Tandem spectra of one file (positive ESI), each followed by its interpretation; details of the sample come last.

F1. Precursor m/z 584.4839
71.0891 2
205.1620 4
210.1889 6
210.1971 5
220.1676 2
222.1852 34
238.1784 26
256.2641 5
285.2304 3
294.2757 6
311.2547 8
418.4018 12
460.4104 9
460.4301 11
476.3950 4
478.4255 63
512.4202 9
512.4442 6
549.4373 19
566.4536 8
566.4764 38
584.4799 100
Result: Tentative formulas, best first: C34H66NO6+, score 0.72. The first would be C34H65NO6 as [M+H]+. Under C34H66NO6+: main product ions: 566.4764 C34H64NO5+, 512.4442 C34H58NO2+, 478.4255 C30H56NO3+, 476.3950 C26H54NO6+, 418.4018 C28H52NO+, 256.2641 C16H34NO+, 238.1784 C14H24NO2+, 222.1852 C14H24NO+. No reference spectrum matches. RT 5.2 min.

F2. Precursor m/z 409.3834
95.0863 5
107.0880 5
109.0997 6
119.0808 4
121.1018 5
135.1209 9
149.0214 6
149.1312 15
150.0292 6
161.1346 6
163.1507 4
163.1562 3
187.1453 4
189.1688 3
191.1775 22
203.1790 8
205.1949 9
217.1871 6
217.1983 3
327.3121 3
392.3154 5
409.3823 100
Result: Low-mass fragments fit 150.0292 C6H4N3O2+, 121.1018 C9H13+, 119.0808 C4H11N2O2+, 95.0863 C7H11+. No confident formula. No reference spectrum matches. RT 6.5 min.

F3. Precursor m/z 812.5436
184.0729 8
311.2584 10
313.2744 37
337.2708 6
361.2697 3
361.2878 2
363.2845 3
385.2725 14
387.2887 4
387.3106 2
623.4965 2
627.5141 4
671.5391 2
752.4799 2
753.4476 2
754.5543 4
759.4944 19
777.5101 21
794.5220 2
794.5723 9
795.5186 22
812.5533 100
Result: Mass differences fit NH3 to 795.5186, H2O + NH3 to 777.5101. No confident formula. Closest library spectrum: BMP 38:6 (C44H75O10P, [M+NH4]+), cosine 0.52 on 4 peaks; too weak to name it. RT 5.1 min.

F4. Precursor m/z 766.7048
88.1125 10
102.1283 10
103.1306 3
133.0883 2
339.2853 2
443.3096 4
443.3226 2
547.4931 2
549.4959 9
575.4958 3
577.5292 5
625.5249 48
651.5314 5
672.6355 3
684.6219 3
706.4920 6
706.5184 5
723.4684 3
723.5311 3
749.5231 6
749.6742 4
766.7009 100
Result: Low-mass fragments fit 102.1283 C6H16N+, 88.1125 C5H14N+. No confident formula. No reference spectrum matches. RT 8.8 min.

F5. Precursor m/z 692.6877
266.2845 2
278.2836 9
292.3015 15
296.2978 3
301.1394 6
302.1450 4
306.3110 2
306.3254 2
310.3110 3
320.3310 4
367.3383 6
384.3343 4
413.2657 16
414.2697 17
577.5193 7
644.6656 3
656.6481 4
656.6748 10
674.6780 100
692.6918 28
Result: Mass differences fit H2O to 674.6780. Tentative formulas, best first: C45H90NO3+, score 0.82. The first would be C45H89NO3 as [M+H]+. Under C45H90NO3+: fragments: 674.6780 C45H88NO2+, 278.2836 C19H36N+. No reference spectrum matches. RT 9.4 min.

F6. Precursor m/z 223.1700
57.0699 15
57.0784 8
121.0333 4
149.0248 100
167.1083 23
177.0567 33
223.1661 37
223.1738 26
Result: Mass differences fit C4H8 to 167.1083. Low-mass fragments fit 57.0699 C4H9+. No confident formula. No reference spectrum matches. RT 7.6 min.

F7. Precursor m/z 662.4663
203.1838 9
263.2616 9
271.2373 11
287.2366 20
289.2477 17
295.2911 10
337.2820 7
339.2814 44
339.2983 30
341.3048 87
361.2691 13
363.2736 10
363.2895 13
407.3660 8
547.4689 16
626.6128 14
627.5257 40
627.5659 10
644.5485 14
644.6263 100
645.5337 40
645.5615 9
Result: Best ion formula, uncertain: C31H68NO13+. The call may need more than this one scan. RT 8.4 min.

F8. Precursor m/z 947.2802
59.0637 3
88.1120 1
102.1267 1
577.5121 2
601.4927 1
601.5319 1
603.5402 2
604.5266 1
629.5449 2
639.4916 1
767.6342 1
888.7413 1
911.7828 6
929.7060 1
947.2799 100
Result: Low-mass fragments fit 102.1267 C6H16N+, 88.1120 C5H14N+. No confident formula. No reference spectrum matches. RT 9.4 min.

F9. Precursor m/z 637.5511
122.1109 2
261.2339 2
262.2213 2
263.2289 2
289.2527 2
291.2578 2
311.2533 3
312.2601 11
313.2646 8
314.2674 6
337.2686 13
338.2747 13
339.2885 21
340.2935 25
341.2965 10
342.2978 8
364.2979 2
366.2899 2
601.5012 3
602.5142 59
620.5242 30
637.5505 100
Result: Mass differences fit NH3 to 620.5242, H2O + NH3 to 602.5142. No confident formula. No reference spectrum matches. RT 7.5 min.

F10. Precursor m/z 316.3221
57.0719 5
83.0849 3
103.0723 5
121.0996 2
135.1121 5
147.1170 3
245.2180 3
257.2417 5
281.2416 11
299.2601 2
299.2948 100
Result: Mass differences fit NH3 to 299.2948. Tentative formulas, best first: C19H42NO2+, score 0.52. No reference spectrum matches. RT 5.7 min.

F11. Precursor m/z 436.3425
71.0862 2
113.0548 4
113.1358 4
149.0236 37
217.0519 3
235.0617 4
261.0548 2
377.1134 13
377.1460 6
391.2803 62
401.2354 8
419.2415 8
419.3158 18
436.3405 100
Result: Best ion formula, uncertain: C26H46NO4+. The call may need more than this one scan. RT 9.2 min.

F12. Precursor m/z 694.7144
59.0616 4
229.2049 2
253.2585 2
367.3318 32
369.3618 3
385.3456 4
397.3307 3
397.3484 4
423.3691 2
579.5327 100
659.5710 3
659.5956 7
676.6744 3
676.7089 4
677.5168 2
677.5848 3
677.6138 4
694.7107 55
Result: Reads as inorganic or metal-containing ion. RT 9.3 min.

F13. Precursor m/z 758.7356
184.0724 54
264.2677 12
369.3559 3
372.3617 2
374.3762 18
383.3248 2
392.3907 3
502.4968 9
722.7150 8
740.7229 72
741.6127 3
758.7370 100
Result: Mass differences fit H2O to 740.7229, 2 H2O to 722.7150. No confident formula. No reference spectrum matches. RT 9.6 min.

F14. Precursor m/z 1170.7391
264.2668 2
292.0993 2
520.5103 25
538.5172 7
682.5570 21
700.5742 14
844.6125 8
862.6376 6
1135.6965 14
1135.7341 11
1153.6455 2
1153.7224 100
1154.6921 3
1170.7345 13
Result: Likely formula C57H104N2O21 ([M+NH4]+, ion C57H108N3O21+). Likely class: Sphingolipids. RT 4.9 min.
Peak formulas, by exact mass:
  m/z 1170.7345 C57H108N3O21+ (precursor)
  m/z 1153.7224 C57H105N2O21+ (loss of NH3)
  m/z 1135.7341 C57H105N3O19+•
  m/z 862.6376 C45H88N3O12+
Structure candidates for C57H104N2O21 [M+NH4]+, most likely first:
  GM3 d18:1/16:0, CCCCCCCCCCCCCC=CC(O)C(COC1OC(CO)C(OC2OC(CO)C(O)C(OC3(C(=O)O)CC(O)C(NC(C)=O)C(C(O)C(O)CO)O3)C2O)C(O)C1O)NC(=O)CCCCCCCCCCCCCCC: 0.30
  none of these: 0.70

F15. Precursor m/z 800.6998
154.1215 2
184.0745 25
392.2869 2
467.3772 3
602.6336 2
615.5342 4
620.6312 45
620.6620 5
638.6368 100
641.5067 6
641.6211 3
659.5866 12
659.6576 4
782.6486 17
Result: Tentatively the lipid HexCer 41:0;O2 (C47H93NO8, [M+H]+). RT 8.3 min.
Peak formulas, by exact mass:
  m/z 638.6368 C45H82O+•
  m/z 620.6312 C41H82NO2+ (loss of C6H12O6)
  m/z 184.0745 C12H10NO+

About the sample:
Sample origin: Homo sapiens
This injection: medium: delipidated serum DMEM; genotype: LOC antisense knockdown; dose: 200 uM; treatment: BSA-oleic acid; time: 24 hours; method: positive mode QTOF; material: cells; strain: HuH-7_Lok
Project: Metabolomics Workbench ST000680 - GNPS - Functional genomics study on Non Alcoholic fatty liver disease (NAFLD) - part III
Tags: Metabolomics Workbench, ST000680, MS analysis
